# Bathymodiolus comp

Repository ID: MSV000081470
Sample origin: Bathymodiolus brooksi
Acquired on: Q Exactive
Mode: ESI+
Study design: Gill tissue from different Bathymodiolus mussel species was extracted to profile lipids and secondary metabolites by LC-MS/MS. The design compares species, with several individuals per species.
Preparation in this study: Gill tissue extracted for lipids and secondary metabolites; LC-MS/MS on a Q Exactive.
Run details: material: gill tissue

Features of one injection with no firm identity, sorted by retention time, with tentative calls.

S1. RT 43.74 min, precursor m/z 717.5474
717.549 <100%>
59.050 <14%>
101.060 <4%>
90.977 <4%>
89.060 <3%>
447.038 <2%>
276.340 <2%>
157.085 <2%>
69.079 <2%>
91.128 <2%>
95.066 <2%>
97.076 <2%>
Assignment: Small ions: 101.060 C5H9O2+, 97.076 C5H9N2+, 89.060 C4H9O2+, 59.050 C3H7O+. No confident formula. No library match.

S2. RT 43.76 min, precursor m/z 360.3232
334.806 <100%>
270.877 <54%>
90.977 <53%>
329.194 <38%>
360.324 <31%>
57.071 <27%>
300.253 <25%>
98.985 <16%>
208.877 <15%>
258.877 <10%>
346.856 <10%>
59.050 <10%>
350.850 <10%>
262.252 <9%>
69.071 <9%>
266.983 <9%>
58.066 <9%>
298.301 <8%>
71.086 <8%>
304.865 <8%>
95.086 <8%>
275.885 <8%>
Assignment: The ion is C22H43NNaO+. Another ion of the same compound would help confirm this.

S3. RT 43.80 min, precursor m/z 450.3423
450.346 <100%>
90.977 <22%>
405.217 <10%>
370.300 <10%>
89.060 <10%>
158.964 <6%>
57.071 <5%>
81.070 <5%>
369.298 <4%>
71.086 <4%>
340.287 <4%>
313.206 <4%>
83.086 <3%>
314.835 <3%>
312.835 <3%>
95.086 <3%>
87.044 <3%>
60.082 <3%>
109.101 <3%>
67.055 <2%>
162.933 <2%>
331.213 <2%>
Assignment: Small ions: 95.086 C7H11+, 89.060 C4H9O2+, 87.044 C4H7O2+, 83.086 C6H11+, 81.070 C6H9+. No confident formula. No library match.

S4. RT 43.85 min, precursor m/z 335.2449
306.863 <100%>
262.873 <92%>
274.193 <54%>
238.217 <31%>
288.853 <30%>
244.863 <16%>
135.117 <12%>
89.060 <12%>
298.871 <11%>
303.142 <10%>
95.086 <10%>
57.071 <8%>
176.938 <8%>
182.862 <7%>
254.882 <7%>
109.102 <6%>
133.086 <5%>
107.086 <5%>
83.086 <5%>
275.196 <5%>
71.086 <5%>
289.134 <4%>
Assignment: Small ions: 135.117 C10H15+, 133.086 C6H13O3+, 109.102 C8H13+, 95.086 C7H11+, 89.060 C4H9O2+. No confident formula. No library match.

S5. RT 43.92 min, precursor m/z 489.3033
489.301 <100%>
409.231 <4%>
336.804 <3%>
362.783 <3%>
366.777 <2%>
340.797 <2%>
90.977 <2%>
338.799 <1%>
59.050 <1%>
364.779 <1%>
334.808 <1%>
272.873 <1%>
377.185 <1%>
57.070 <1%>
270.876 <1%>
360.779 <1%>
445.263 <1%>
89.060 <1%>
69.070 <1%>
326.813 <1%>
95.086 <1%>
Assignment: Small ions: 95.086 C7H11+, 89.060 C4H9O2+, 69.070 C5H9+, 59.050 C3H7O+, 57.070 C4H9+. No confident formula. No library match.

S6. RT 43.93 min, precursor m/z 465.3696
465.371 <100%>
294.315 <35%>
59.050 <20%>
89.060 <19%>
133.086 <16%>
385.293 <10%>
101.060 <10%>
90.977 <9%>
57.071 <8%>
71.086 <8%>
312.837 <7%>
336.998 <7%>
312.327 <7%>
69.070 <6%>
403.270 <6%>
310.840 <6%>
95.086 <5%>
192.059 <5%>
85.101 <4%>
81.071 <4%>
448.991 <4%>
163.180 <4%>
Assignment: Small ions: 133.086 C6H13O3+, 101.060 C5H9O2+, 89.060 C4H9O2+, 71.086 C5H11+, 59.050 C3H7O+. No confident formula. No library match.

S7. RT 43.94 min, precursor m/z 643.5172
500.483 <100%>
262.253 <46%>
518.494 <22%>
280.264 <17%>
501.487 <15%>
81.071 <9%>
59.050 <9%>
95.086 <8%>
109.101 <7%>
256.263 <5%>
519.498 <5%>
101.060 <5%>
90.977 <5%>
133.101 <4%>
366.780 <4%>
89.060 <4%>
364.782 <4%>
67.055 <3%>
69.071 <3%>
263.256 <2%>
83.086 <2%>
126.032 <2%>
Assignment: [M+H]+ of C36H71N2O5P; a weak lead is CCCCCCCCCC=CCCC=CC(O)C(COP(=O)(O)CCN)NC(=O)CCCCCCCCCCCCCCC or something close to it. Class: Sphingolipids. (p = 0.52).
Structure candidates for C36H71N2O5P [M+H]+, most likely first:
CCCCCCCCCC=CCCC=CC(O)C(COP(=O)(O)CCN)NC(=O)CCCCCCCCCCCCCCC 0.38
other 0.62

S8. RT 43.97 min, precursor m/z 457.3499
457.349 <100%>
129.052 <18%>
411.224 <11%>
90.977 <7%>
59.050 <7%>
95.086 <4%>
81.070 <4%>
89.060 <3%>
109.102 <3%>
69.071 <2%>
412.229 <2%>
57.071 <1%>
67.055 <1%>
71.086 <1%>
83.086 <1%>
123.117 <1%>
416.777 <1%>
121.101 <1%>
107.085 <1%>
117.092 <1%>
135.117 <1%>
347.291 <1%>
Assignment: Small ions: 109.102 C8H13+, 95.086 C7H11+, 89.060 C4H9O2+, 81.070 C6H9+, 59.050 C3H7O+. No confident formula. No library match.
